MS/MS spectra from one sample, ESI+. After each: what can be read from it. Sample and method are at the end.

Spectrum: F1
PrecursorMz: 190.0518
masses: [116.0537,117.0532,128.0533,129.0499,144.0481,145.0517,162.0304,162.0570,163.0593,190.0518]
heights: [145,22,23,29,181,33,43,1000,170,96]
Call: Tentative composition C7H12NO3S+. The call may need more than this one scan. RT = 64 s

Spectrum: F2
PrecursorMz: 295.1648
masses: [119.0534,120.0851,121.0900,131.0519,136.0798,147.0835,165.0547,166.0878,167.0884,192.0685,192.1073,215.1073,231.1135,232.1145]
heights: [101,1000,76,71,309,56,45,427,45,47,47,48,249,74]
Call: The ion is C15H23N2O4+. This scan alone may not settle the call. Much of the strong signal is not assigned to this ion. RT = 65 s

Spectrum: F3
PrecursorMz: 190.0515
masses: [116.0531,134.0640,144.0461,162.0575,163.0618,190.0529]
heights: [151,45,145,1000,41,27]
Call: Tentative composition C7H12NO3S+. This scan alone may not settle the call. RT = 66 s

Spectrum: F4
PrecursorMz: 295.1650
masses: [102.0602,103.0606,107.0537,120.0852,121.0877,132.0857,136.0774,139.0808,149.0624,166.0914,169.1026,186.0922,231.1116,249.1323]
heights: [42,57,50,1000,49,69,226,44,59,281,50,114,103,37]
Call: The ion is C15H23N2O4+. This scan alone may not settle the call. Much of the strong signal is not assigned to this ion. RT = 66 s

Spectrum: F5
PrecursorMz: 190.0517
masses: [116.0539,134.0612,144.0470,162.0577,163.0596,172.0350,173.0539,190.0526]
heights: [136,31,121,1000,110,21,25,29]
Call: The ion is C7H12NO3S+. This scan alone may not settle the call. RT = 67 s

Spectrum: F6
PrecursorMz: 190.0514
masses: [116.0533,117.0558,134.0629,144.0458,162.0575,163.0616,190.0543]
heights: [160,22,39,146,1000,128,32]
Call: Tentative composition C7H12NO3S+. The call may need more than this one scan. RT = 68 s

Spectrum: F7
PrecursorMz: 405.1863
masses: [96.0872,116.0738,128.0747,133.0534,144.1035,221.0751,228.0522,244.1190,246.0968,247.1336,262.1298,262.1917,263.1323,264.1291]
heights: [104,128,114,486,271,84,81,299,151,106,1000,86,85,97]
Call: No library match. No confident formula. Low-mass fragments fit 144.1035 C7H14NO2+. RT = 71 s

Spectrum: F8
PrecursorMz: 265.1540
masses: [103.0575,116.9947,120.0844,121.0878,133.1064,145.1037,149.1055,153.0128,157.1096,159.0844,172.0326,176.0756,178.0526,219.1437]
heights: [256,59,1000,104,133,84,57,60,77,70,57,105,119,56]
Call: Likely formula C14H20N2O3 ([M+H]+, ion C14H21N2O3+). Much of the strong signal is not assigned to this ion. RT = 73 s

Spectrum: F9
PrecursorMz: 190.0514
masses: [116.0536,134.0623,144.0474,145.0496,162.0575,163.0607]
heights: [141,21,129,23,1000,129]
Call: The ion is C7H12NO3S+. This scan alone may not settle the call. RT = 74 s

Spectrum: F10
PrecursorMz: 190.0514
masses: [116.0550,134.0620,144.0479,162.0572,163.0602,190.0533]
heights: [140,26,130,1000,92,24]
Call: Tentative composition C7H12NO3S+. This scan alone may not settle the call. RT = 76 s

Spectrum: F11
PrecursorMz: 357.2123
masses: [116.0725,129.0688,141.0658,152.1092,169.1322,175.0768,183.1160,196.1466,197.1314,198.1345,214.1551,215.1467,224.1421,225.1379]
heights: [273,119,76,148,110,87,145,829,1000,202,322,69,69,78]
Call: Tentative composition C16H29N4O5+. This scan alone may not settle the call. RT = 111 s

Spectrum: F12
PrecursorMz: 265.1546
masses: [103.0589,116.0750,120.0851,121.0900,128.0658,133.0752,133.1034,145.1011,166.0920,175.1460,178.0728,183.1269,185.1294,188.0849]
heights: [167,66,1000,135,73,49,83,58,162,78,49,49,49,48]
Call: Likely formula C14H20N2O3 ([M+H]+, ion C14H21N2O3+). Much of the strong signal is not assigned to this ion. RT = 127 s

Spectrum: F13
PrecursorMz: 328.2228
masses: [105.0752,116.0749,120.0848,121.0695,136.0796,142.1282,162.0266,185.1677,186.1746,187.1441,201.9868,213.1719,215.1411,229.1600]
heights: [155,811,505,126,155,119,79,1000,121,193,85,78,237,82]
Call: Tentative composition C16H30N3O4+. This scan alone may not settle the call. Much of the strong signal is not assigned to this ion. RT = 129 s

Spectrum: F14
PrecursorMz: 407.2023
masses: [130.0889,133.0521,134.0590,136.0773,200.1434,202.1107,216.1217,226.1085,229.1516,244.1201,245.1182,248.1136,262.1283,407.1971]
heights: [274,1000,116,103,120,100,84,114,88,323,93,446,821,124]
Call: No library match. No confident formula. Low-mass fragments fit 136.0773 C8H10NO+. RT = 129 s

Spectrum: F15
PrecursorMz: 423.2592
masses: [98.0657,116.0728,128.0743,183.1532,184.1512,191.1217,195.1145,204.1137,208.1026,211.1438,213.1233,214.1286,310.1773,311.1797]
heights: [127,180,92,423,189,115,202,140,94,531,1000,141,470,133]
ion: [null,null,null,null,null,null,"C10H15N2O2+","C11H14N3O+",null,"C11H19N2O2+","C10H17N2O3+",null,"C15H24N3O4+",null]
Call: Likely formula C21H34N4O5 ([M+H]+, ion C21H35N4O5+). Estimated probability 0.75. RT = 131 s.
Candidates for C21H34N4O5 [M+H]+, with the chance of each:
  CCC(C)C(N)C(=O)N1CCCC1C(=O)N1CCCC1C(=O)N1CCCC1C(=O)O (in silico): 0.05
  CC(C)CC(N)C(=O)N1CCCC1C(=O)N1CCCC1C(=O)N1CCCC1C(=O)O (in silico): 0.05
  CCC(C)C(NC(=O)C1CCCN1)C(=O)N1CCCC1C(=O)N1CCCC1C(=O)O (in silico): 0.03
  other: 0.87

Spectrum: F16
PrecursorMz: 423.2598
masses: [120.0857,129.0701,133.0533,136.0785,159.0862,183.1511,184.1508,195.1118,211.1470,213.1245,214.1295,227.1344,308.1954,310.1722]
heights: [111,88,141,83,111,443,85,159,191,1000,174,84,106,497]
ion: [null,"C10H9+","C8H7NO+•",null,null,"C10H19N2O+",null,null,null,"C10H17N2O3+",null,null,null,null]
Call: Likely formula C21H34N4O5 ([M+H]+, ion C21H35N4O5+). Estimated probability 0.79. RT = 133 s.
Candidates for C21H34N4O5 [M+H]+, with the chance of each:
  CCC(C)C(N)C(=O)N1CCCC1C(=O)N1CCCC1C(=O)N1CCCC1C(=O)O (in silico): 0.05
  CC(C)CC(N)C(=O)N1CCCC1C(=O)N1CCCC1C(=O)N1CCCC1C(=O)O (in silico): 0.04
  CCC(C)C(NC(=O)C1CCCN1)C(=O)N1CCCC1C(=O)N1CCCC1C(=O)O (in silico): 0.03
  other: 0.88

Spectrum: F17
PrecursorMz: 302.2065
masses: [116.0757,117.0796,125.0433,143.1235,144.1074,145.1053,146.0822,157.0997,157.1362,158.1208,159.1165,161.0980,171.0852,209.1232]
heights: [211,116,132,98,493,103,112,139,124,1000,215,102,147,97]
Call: Tentative composition C14H28N3O4+. This scan alone may not settle the call. Much of the strong signal is not assigned to this ion. RT = 133 s

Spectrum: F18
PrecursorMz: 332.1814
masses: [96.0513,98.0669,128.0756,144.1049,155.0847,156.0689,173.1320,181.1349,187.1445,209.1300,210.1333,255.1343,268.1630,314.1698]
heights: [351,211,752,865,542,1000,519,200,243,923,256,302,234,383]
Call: Likely formula C14H25N3O6 ([M+H]+, ion C14H26N3O6+). RT = 134 s

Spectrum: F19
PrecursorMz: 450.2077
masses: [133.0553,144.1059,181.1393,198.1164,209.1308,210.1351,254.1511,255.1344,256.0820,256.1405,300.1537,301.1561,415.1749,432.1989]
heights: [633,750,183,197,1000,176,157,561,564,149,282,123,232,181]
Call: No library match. No confident formula. Losses from the precursor: H2O to 432.1989, H2O + NH3 to 415.1749. RT = 136 s

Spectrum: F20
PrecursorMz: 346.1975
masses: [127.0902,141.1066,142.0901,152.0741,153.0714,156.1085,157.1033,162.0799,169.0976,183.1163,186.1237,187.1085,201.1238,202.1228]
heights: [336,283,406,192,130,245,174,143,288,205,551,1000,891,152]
ion: [null,null,null,null,"C12H9+",null,null,"C9H10N2O+•","C8H13N2O2+",null,"C8H16N3O2+","C8H15N2O3+","C9H17N2O3+","C13H16NO+"]
Call: Likely formula C15H27N3O6 ([M+H]+, ion C15H28N3O6+). This scan alone may not settle the call. Estimated probability 0.87. RT = 139 s

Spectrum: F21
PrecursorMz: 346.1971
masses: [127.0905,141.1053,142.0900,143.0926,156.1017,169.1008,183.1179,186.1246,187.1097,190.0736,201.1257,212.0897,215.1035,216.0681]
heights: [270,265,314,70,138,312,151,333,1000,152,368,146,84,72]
ion: [null,null,null,null,"C8H14NO2+",null,"C14H15+","C8H16N3O2+","C8H15N2O3+","C10H10N2O2+•","C9H17N2O3+","C5H14N3O6+","C9H15N2O4+",null]
Call: Tentative composition C15H28N3O6+. Estimated probability 0.60. RT = 140 s.
Candidates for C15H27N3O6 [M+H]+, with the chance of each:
  Leu-Asp-Val, CC(C)CC(N)C(=O)NC(CC(=O)O)C(=O)NC(C(=O)O)C(C)C: 0.14
  Asp-Val-Leu, CC(C)CC(NC(=O)C(NC(=O)C(N)CC(=O)O)C(C)C)C(=O)O: 0.07
  Val-Asp-Ile, CCC(C)C(NC(=O)C(CC(=O)O)NC(=O)C(N)C(C)C)C(=O)O: 0.06
  Asp-Val-Ile, CCC(C)C(NC(=O)C(NC(=O)C(N)CC(=O)O)C(C)C)C(=O)O: 0.04
  Ile-Asp-Val, CCC(C)C(N)C(=O)NC(CC(=O)O)C(=O)NC(C(=O)O)C(C)C: 0.04
  other: 0.65

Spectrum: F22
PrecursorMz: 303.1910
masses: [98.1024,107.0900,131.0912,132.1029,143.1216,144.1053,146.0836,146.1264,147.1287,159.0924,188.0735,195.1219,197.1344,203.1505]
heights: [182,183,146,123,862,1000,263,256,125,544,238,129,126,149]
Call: Tentative composition C14H27N2O5+. This scan alone may not settle the call. Much of the strong signal is not assigned to this ion. RT = 143 s

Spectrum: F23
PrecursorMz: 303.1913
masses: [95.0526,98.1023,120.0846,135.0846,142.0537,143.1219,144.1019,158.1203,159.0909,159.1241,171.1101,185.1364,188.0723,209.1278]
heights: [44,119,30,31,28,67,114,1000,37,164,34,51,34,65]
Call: Tentative composition C14H27N2O5+. This scan alone may not settle the call. Much of the strong signal is not assigned to this ion. RT = 153 s

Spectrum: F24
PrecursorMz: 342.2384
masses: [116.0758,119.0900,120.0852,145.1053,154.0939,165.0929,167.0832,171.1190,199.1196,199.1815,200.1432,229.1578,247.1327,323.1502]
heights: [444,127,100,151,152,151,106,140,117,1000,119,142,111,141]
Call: Tentative composition C17H32N3O4+. RT = 155 s

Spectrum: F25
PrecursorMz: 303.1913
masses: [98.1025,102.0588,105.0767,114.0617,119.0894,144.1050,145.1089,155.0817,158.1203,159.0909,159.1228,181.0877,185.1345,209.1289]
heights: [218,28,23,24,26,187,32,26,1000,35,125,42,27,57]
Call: Tentative composition C14H27N2O5+. This scan alone may not settle the call. Much of the strong signal is not assigned to this ion. RT = 156 s

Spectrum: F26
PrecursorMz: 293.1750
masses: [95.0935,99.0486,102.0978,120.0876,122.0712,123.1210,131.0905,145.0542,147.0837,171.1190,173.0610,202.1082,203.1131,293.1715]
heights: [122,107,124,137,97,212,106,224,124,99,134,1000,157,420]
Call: Tentative composition C17H25O4+. This scan alone may not settle the call. Much of the strong signal is not assigned to this ion. RT = 157 s

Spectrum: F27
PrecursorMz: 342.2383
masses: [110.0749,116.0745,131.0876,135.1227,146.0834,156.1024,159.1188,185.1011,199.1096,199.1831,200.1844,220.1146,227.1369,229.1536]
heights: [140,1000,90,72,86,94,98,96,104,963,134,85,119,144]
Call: The ion is C17H32N3O4+. This scan alone may not settle the call. Much of the strong signal is not assigned to this ion. RT = 157 s

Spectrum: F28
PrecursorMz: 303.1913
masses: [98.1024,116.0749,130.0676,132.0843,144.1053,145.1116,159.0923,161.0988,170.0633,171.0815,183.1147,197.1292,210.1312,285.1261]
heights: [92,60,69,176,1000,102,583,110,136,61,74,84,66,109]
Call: Tentative composition C14H27N2O5+. This scan alone may not settle the call. Much of the strong signal is not assigned to this ion. RT = 161 s

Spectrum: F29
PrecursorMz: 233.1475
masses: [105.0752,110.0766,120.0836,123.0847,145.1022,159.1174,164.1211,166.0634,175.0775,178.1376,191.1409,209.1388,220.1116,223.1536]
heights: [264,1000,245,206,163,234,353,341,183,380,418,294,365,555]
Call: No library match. No confident formula. RT = 161 s

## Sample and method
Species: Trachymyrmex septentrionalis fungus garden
MS platform: maXis
Study design: Fungus gardens of the fungus-growing ant Trachymyrmex septentrionalis were treated with Trichoderma sp. JKS1884 or PBS control or left untreated (dry), with or without ants. Fungus garden and ant extracts were sampled at day 0, 2 and 4 to follow metabolite changes during colonization.
Material: fungus garden
Extract: dichloromethane:methanol 2:1
Treatment: untreated (dry)
Time: day 2
Dataset: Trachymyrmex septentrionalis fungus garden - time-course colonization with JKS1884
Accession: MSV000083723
